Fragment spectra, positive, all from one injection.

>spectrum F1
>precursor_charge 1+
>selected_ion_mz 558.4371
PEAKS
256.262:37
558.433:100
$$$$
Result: Tentative formulas, best first: C31H60NO7+ 0.85. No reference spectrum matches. Eluted at 435 s. Collision energy 27.

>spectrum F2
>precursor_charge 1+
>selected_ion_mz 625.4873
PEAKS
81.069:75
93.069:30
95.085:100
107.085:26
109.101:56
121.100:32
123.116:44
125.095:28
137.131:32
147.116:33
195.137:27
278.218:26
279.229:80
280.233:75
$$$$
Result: Small ions: 147.116 C11H15+, 137.131 C10H17+, 125.095 C8H13O+, 123.116 C9H15+, 121.100 C9H13+, 109.101 C8H13+, 107.085 C8H11+, 95.085 C7H11+, 93.069 C7H9+, 81.069 C6H9+. No confident formula. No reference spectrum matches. Eluted at 434 s. Collision energy 27.

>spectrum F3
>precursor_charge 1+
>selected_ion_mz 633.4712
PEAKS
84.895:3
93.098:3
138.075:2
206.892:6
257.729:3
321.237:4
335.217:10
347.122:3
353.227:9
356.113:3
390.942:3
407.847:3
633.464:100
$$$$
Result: Tentative composition C36H66NaO7+. A better scan would help confirm this. Eluted at 436 s. Collision energy 27.

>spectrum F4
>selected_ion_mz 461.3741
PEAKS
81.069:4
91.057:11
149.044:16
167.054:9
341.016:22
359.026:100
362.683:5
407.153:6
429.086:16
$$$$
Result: Likely siloxane background ion. Eluted at 432 s. Collision energy 27.

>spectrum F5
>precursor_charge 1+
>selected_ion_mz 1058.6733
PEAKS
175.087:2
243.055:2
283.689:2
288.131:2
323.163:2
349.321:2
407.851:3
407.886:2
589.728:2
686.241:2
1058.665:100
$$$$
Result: Tentative composition C53H93N7NaO13+. Eluted at 439 s. Collision energy 27.

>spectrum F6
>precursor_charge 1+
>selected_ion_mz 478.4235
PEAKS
200.199:80 (C12H26NO+)
228.230:5 (C14H30NO+)
478.420:100 (C28H57NNaO3+ precursor)
$$$$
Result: Tentative composition C28H57NNaO3+. Another ion of the same compound would help confirm this. Eluted at 434 s. Collision energy 27.

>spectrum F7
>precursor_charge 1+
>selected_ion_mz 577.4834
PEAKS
81.069:31 (C6H9+)
89.059:26
95.085:55 (C7H11+)
109.100:40 (C8H13+)
123.116:30 (C9H15+)
125.095:19 (C8H13O+)
133.085:30
137.132:17 (C10H17+)
147.116:19 (C11H15+)
177.111:15
243.209:15 (C18H27+)
277.213:16
279.229:100 (C18H31O2+)
405.368:46
$$$$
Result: Tentative composition C36H65O5+. Eluted at 438 s. Collision energy 27.

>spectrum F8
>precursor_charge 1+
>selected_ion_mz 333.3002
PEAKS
83.085:12 (C6H11+)
85.101:100 (C6H13+)
117.090:28 (C6H13O2+)
148.821:14
148.830:19
148.839:28
148.850:29
148.859:15
$$$$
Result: Tentative composition C19H41O4+. Eluted at 425 s. Collision energy 27.
Candidates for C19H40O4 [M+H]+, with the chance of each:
- 2-[2-(2-tridecoxyethoxy)ethoxy]ethanol, CCCCCCCCCCCCCOCCOCCOCCO 9%
- 1-[1-(1-decoxypropan-2-yloxy)propan-2-yloxy]propan-2-ol, CCCCCCCCCCOCC(C)OCC(C)OCC(C)O 9%
- none of these 82%

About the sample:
Organism: Helicoverpa armigera
Mass spectrometer: Thermo Fusion Tribrid Orbitrap
Sample: method: positive mode; treatment: artificial diet (control); material: whole larvae; time: late response (48 h); medium: artificial diet; chromatography: Reversed phase; ACQUITY UPLC HSS T3 (100 x 2.1mm,1.8um)
Study: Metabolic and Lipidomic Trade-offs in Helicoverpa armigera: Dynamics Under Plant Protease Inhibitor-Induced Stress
